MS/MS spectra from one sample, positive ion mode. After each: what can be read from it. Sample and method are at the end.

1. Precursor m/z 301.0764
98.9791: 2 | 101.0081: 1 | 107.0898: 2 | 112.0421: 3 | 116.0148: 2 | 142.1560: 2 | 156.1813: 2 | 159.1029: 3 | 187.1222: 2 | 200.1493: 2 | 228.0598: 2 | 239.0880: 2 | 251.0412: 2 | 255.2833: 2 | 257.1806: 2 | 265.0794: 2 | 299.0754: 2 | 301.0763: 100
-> Best ion formula, uncertain: C18H15NaOP+. Another ion of the same compound would help confirm this. RT 2.9 min.

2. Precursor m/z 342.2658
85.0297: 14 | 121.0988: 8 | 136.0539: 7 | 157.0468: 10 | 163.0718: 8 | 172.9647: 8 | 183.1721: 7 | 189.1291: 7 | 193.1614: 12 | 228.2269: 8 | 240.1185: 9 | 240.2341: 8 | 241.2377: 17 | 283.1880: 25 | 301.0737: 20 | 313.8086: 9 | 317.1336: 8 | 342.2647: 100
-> Best ion formula, uncertain: C19H36NO4+. The call may need more than this one scan. RT 2.9 min.

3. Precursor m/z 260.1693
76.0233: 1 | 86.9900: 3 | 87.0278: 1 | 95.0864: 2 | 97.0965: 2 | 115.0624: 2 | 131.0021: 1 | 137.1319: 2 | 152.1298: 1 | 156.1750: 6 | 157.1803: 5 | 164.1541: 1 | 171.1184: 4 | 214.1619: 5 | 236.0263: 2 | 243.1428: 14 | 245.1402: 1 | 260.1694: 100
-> Likely formula C13H25NO2S ([M+H]+, ion C13H26NO2S+). A better scan would help confirm this. RT 2.9 min.
Candidates for C13H25NO2S [M+H]+, with the chance of each: CCCCCC=CCCCNC(CS)C(=O)O (0.18); 2-nonyl-1,3-thiazolidine-4-carboxylic acid, CCCCCCCCCC1NC(C(=O)O)CS1 (0.04); none of these (0.78)
Fragment ions: 260.1694: C13H26NO2S+ precursor; 243.1428: C13H23O2S+ (NH3 lost); 214.1619: C12H24NS+ (CH2O2 lost); 156.1750: C10H22N+ (C3H4O2S lost); 137.1319: C10H17+ (C3H9NO2S lost); 95.0864: C7H11+ (C6H15NO2S lost); 86.9900: C3H3OS+ (C10H23NO lost)

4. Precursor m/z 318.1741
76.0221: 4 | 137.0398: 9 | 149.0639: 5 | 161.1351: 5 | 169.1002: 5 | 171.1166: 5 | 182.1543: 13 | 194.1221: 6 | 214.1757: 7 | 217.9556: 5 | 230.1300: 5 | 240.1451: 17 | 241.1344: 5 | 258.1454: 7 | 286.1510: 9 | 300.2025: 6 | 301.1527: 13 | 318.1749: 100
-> By mass alone: 171.1166 C13H15+. RT 2.5 min.

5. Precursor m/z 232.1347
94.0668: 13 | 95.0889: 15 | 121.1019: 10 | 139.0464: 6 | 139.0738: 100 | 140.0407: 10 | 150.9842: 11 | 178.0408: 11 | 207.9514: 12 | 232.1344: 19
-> The ion is C14H18NO2+. A better scan would help confirm this. Some main peaks are unassigned, so the spectrum may be mixed. RT 2.7 min.

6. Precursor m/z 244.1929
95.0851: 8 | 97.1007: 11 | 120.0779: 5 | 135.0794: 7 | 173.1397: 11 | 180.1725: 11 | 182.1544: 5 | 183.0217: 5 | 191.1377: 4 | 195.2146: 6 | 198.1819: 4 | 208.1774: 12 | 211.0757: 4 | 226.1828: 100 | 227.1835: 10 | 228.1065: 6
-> Mass differences fit H2O to 226.1828. RT 2.6 min.

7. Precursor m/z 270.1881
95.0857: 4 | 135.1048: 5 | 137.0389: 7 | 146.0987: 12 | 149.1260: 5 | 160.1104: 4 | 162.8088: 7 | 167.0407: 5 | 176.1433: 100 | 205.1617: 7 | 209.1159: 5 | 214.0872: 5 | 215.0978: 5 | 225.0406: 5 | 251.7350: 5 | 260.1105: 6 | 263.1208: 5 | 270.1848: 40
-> Ranked ion formulas (unconfirmed): C15H28NOS+ (score 0.38, explains 40%). RT 2.8 min.

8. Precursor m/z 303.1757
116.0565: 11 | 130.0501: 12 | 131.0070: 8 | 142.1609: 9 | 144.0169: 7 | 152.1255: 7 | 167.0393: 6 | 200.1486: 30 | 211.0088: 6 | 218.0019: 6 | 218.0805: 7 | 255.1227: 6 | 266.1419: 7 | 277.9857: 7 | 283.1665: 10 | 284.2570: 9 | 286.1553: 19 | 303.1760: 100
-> By mass alone: 130.0501 C5H8NO3+. RT 3.0 min.

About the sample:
Sample origin: Mus musculus
Mass spectrometer: Bruker impact HD (Q-TOF)
Preparation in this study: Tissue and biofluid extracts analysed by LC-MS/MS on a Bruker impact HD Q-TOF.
Sample: time: embryonic day 17.5; treatment: poly(I:C) (maternal immune stimulation); material: maternal brain
Title: Maternal and fetal metabolites during MIA (mouse) E17.5
Tags: Microbiome, pregnancy, fetomaternal
